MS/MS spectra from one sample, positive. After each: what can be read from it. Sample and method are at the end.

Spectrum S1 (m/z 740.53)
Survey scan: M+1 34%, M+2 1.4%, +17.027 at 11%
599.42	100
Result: A weak lead: PE 34:1, C39H76NO8P, [M+Na]+. Another ion of the same compound would help confirm this. (p = 0.54). tR 46.7 min. Energy setting: 35.

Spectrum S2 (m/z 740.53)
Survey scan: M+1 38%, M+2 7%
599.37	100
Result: A weak lead: PE 34:1, C39H76NO8P, [M+Na]+. Another ion of the same compound would help confirm this. (p = 0.61). tR 46.7 min. Energy setting: 35.

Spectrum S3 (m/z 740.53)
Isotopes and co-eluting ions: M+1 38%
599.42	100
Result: A weak lead: PE 34:1, C39H76NO8P, [M+Na]+. Another ion of the same compound would help confirm this. (p = 0.64). tR 46.8 min. Energy setting: 35.

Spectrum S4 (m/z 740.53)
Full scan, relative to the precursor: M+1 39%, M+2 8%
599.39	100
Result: A weak lead: PE 34:1, C39H76NO8P, [M+Na]+. Another ion of the same compound would help confirm this. (p = 0.64). tR 46.8 min. Energy setting: 35.

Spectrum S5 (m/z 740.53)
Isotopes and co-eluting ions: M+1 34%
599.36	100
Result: Best ion formula, uncertain: C39H76NNaO8P+. Another ion of the same compound would help confirm this. (p = 0.67). tR 47.0 min. Energy setting: 35.

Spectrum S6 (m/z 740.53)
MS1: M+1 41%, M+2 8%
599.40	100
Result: Best ion formula, uncertain: C39H76NNaO8P+. Another ion of the same compound would help confirm this. (p = 0.67). tR 47.0 min. Energy setting: 35.

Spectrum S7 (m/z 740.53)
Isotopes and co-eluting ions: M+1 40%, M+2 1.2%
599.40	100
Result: Best ion formula, uncertain: C39H76NNaO8P+. Another ion of the same compound would help confirm this. (p = 0.64). tR 47.1 min. Energy setting: 35.

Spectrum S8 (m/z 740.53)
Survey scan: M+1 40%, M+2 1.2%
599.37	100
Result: Best ion formula, uncertain: C39H76NNaO8P+. Another ion of the same compound would help confirm this. (p = 0.64). tR 47.1 min. Energy setting: 35.

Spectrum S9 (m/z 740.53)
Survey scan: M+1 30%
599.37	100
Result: Best ion formula, uncertain: C41H75NO8P+. A better scan would help confirm this. (p = 0.70). tR 48.7 min. Energy setting: 35.

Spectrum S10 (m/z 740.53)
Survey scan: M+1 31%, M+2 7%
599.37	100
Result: Best ion formula, uncertain: C41H75NO8P+. A better scan would help confirm this. (p = 0.70). tR 48.7 min. Energy setting: 35.

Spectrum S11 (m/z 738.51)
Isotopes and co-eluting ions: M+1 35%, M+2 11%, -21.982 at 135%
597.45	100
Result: Best ion formula, uncertain: C41H73NO8P+. A better scan would help confirm this. (p = 0.70). tR 48.7 min. Energy setting: 35.

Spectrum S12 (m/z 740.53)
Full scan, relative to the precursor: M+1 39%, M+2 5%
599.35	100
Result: Best ion formula, uncertain: C41H75NO8P+. A better scan would help confirm this. tR 48.7 min. Energy setting: 35.

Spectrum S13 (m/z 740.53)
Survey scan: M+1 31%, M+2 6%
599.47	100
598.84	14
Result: Best ion formula, uncertain: C41H75NO8P+. A better scan would help confirm this. (p = 0.70). tR 48.7 min. Energy setting: 35.

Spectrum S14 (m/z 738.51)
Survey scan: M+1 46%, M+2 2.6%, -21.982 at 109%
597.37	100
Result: Best ion formula, uncertain: C41H73NO8P+. A better scan would help confirm this. tR 48.8 min. Energy setting: 35.

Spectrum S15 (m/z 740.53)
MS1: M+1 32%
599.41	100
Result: Best ion formula, uncertain: C41H75NO8P+. A better scan would help confirm this. (p = 0.70). tR 48.8 min. Energy setting: 35.

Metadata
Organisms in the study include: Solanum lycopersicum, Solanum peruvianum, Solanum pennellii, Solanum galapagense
Instrument: LTQ-FT (Thermo Fisher Scientific)
This injection: cultivar: LA1777; organism: Solanum habrochaites; tissue: fruit
Title: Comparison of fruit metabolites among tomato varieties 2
